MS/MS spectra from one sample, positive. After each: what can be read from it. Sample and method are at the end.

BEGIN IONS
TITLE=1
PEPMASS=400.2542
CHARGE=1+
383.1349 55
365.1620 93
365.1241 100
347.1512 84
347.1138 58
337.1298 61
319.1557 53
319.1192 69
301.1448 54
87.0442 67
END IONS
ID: C17H38NO9+; most likely C17H34O9 as [M+NH4]+. No structure assigned. Much of the strong signal is not assigned to this ion. tR 4.5 min.

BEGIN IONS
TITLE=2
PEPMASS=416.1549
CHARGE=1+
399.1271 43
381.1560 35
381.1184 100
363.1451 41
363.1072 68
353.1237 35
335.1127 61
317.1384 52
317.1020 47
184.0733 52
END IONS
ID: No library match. Candidate ion formulas, none certain: C18H26NO10+ (score 0.77, explains 71%). Top candidate: [M+NH4]+ of C18H22O10. Under C18H26NO10+: assigned ions: 381.1184 C18H21O9+, 363.1072 C18H19O8+, 353.1237 C17H21O8+, 335.1127 C17H19O7+, 317.1020 C17H17O6+. Mass differences fit H2O + NH3 to 381.1184. tR 2.9 min.

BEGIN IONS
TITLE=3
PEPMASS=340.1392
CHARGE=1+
340.1398 44 C16H22NO7+ (precursor)
323.1513 47
323.1143 27
322.1295 29 C16H20NO6+ (H2O lost)
305.1389 39
305.1026 28 C16H17O6+ (H2O + NH3 lost)
266.1025 100 C13H16NO5+ (C3H6O2 lost)
248.0919 69 C13H14NO4+ (C3H8O3 lost)
206.0813 28 C11H12NO3+ (C5H10O4 lost)
166.0863 31 C9H12NO2+ (C7H10O5 lost)
END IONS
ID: C16H22NO7+; most likely C16H21NO7 as [M+H]+. No structure assigned. tR 4.2 min.

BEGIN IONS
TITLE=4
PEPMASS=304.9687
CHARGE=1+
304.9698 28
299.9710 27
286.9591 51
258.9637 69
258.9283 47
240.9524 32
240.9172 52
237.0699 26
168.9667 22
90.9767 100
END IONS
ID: Reads as inorganic or metal-containing ion. tR 0.6 min.

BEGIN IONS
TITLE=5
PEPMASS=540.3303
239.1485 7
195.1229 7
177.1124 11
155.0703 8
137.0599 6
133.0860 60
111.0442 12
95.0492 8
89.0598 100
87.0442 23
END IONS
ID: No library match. Candidate ion formulas, none certain: C25H51NO9P+ (score 0.47, explains 100%). Low-mass fragments fit 155.0703 C8H11O3+, 137.0599 C8H9O2+, 133.0860 C6H13O3+, 111.0442 C6H7O2+, 95.0492 C6H7O+, 89.0598 C4H9O2+, 87.0442 C4H7O2+. tR 5.0 min.

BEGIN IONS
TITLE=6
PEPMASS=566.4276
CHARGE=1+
566.4278 100 C30H56N5O5+ (precursor)
548.4167 35 C30H54N5O4+ (H2O lost)
435.3322 13 C24H43N4O3+ (C6H13NO2 lost)
339.2749 5 C18H35N4O2+
322.2495 20 C18H32N3O2+
228.1595 10 C12H22NO3+
226.1920 9 C12H24N3O+
209.1650 27 C12H21N2O+
114.0915 33 C6H12NO+
96.0809 9 C6H10N+
END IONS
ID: [M+H]+ of C30H55N5O5; best candidate, uncertain: O=C1CCCCCNC(=O)CCCCCNC(=O)CCCCCNC(=O)CCCCCNC(=O)CCCCCN1. tR 4.7 min.
Chance of each structure for C30H55N5O5 [M+H]+: O=C1CCCCCNC(=O)CCCCCNC(=O)CCCCCNC(=O)CCCCCNC(=O)CCCCCN1, p=0.55 | something else, p=0.45

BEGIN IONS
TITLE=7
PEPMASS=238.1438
238.1440 100 C13H20NO3+ (precursor)
220.1330 19 C13H18NO2+ (H2O lost)
220.0969 23
202.1225 14 C13H16NO+ (2 H2O lost)
192.1020 19 C11H14NO2+ (C2H6O lost)
190.1226 8 C12H16NO+ (CH4O2 lost)
171.0650 6
146.0964 7 C10H12N+ (C3H8O3 lost)
106.0653 8 C7H8N+ (C6H12O3 lost)
94.0652 7 C6H8N+ (C7H12O3 lost)
END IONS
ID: The ion is C13H20NO3+. tR 2.0 min.

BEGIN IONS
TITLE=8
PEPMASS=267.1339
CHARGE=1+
267.1343 100 C13H19N2O4+ (precursor)
250.1066 15 C13H16NO4+ (NH3 lost)
249.1597 6
249.1237 36 C13H17N2O3+ (H2O lost)
249.0884 9
235.1080 17 C12H15N2O3+ (CH4O lost)
231.1147 10
222.1125 6 C12H16NO3+ (CH3NO lost)
221.1302 8
166.0863 9 C9H12NO2+ (C4H7NO2 lost)
END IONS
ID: C13H19N2O4+; most likely C13H18N2O4 as [M+H]+. No structure assigned. tR 2.4 min.

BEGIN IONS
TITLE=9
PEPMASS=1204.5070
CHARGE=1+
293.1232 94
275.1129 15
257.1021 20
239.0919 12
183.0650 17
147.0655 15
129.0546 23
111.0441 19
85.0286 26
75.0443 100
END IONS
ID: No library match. Formula: undetermined. Low-mass fragments fit 147.0655 C6H11O4+, 129.0546 C6H9O3+, 111.0441 C6H7O2+, 85.0286 C4H5O2+, 75.0443 C3H7O2+. tR 2.9 min.

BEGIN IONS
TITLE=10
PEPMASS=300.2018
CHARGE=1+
283.1167 4
282.1332 2
282.0969 2
265.1068 4
237.1331 6 C10H21O6+ (C2H9NO lost)
219.1225 23 C10H19O5+ (C2H11NO2 lost)
219.1020 2
131.0704 20 C6H11O3+ (C6H19NO4 lost)
89.0598 5 C4H9O2+
87.0442 100 C4H7O2+
END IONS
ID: [M+NH4]+ of C12H26O7; best candidate, uncertain: Hexaethylene glycol, OCCOCCOCCOCCOCCOCCO. tR 3.5 min.
Chance of each structure for C12H26O7 [M+NH4]+: Hexaethylene glycol, OCCOCCOCCOCCOCCOCCO, p=0.60 | something else, p=0.40

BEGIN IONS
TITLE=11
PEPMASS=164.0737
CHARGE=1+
164.0735 21 C6H14NO2S+ (precursor)
146.0632 100 C6H12NOS+ (H2O lost)
146.0307 5
141.0252 7
120.0479 3
118.0350 6
100.0244 18
96.9952 24
82.0140 4
END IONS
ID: Tentative composition C6H14NO2S+. Another ion of the same compound would help confirm this. tR 0.6 min.

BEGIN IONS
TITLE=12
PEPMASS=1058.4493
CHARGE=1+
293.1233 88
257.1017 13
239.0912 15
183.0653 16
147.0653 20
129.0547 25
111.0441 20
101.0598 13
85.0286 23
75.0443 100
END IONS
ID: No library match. Formula: undetermined. Low-mass fragments fit 147.0653 C6H11O4+, 129.0547 C6H9O3+, 111.0441 C6H7O2+, 101.0598 C5H9O2+, 85.0286 C4H5O2+, 75.0443 C3H7O2+. tR 2.6 min.

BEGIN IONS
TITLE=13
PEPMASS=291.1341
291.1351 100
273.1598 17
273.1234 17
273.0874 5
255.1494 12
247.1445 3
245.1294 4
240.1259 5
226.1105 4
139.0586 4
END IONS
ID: Tentative composition C15H19N2O4+. tR 2.3 min.

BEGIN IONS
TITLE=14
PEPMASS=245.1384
245.1392 56 C12H21O5+ (precursor)
189.1126 48 C9H17O4+ (C3H4O lost)
175.0968 50 C8H15O4+ (C4H6O lost)
170.1181 17
167.1068 19 C10H15O2+ (C2H6O3 lost)
157.0863 61 C8H13O3+ (C4H8O2 lost)
139.0754 46 C8H11O2+ (C4H10O3 lost)
111.0805 81 C7H11O+ (C5H10O4 lost)
93.0701 18 C7H9+ (C5H12O5 lost)
83.0857 100 C6H11+ (C6H10O5 lost)
END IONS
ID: C12H21O5+; most likely C12H20O5 as [M+H]+. No structure assigned. tR 5.5 min.

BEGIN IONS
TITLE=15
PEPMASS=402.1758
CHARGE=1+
385.1076 39
367.1398 59 C18H23O8+ (H2O + NH3 lost)
367.1025 100
349.1290 72 C18H21O7+ (2 H2O + NH3 lost)
349.0919 64
339.1081 41 C16H19O8+ (C2H9NO lost)
331.1179 43 C18H19O6+ (H9NO3 lost)
321.0973 66 C16H17O7+ (C2H11NO2 lost)
303.1228 53 C17H19O5+ (CH9NO4 lost)
275.0917 38 C15H15O5+ (C3H13NO4 lost)
END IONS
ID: C18H28NO9+; most likely C18H24O9 as [M+NH4]+. No structure assigned. tR 2.8 min.

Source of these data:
Source given for the study: Ocean Environmental Samples
Acquired on: Q Exactive
This injection: method: Q Exactive LC-MS
Title: 220420 PlumesBlooms EnvMetabOrbi
